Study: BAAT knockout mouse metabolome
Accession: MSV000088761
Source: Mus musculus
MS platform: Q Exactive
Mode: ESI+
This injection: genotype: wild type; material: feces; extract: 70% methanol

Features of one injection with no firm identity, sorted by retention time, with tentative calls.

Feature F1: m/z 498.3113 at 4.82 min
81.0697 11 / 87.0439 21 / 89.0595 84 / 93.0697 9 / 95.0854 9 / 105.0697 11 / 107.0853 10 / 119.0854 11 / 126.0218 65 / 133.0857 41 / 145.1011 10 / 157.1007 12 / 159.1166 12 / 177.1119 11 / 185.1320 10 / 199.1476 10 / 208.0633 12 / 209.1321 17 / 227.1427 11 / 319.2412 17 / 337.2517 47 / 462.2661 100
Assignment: Small ions: 159.1166 C12H15+, 157.1007 C12H13+, 145.1011 C11H13+, 133.0857 C6H13O3+, 119.0854 C9H11+, 107.0853 C8H11+, 105.0697 C8H9+, 95.0854 C7H11+, 93.0697 C7H9+, 89.0595 C4H9O2+, 87.0439 C4H7O2+, 81.0697 C6H9+.

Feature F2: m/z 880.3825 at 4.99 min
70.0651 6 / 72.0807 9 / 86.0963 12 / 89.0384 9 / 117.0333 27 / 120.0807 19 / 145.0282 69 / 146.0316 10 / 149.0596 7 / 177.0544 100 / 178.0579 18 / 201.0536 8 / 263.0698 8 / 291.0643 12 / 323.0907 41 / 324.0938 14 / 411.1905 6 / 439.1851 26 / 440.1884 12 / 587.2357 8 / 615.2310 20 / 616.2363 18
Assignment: C48H55N4O12+; most likely C48H54N4O12 as [M+H]+. No structure assigned. The selected precursor is its M+1 isotope peak.

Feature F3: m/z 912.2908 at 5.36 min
81.0334 2 / 99.0439 2 / 109.0283 4 [C6H5O2+] / 119.0490 18 [C8H7O+] / 127.0388 10 [C6H7O3+] / 147.0439 100 [C9H7O2+] / 177.0540 4 / 229.0699 3
Assignment: Tentatively COc1cc(C=CC(=O)OCC2OC(OC3(COC(C)=O)OC(COC(=O)C=Cc4ccc(O)cc4)C(O)C3OC(=O)C=Cc3ccc(O)cc3)C(OC(C)=O)C(O)C2O)ccc1O or a related isomer (C44H46O20, [M+NH4]+).
Ranked candidates for C44H46O20 [M+NH4]+: Smilaside f, COc1cc(C=CC(=O)OCC2OC(COC(=O)C=Cc3ccc(O)cc3)(OC3OC(COC(C)=O)C(O)C(O)C3OC(C)=O)C(OC(=O)C=Cc3ccc(O)cc3)C2O)ccc1O (14%); COc1cc(C=CC(=O)OCC2OC(OC3(COC(C)=O)OC(COC(=O)C=Cc4ccc(O)cc4)C(O)C3OC(=O)C=Cc3ccc(O)cc3)C(OC(C)=O)C(O)C2O)ccc1O (11%); other (75%)

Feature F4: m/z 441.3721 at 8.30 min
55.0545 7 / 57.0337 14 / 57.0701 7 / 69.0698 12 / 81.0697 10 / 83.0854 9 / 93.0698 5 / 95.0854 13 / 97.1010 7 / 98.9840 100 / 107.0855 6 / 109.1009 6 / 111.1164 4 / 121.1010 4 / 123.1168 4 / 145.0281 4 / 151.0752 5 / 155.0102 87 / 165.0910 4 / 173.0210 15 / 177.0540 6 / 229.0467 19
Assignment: Composition C30H49O2+; not identified further. A better scan would help confirm this. Much of the strong signal is not assigned to this ion.

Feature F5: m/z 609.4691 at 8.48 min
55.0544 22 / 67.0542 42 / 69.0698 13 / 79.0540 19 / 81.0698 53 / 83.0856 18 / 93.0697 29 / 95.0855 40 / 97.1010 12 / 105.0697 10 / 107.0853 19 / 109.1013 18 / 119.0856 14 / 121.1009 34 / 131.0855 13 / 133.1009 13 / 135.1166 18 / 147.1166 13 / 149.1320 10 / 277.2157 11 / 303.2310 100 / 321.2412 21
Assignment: Small ions: 149.1320 C11H17+, 147.1166 C11H15+, 135.1166 C10H15+, 133.1009 C10H13+, 131.0855 C10H11+, 121.1009 C9H13+, 119.0856 C9H11+, 109.1013 C8H13+, 107.0853 C8H11+, 105.0697 C8H9+, 97.1010 C7H13+, 95.0855 C7H11+, 93.0697 C7H9+, 83.0856 C6H11+, 81.0698 C6H9+, 79.0540 C6H7+, 69.0698 C5H9+, 67.0542 C5H7+, 55.0544 C4H7+. Candidate ion formulas, none certain: C36H65O7+ (score 0.29, explains 100%).
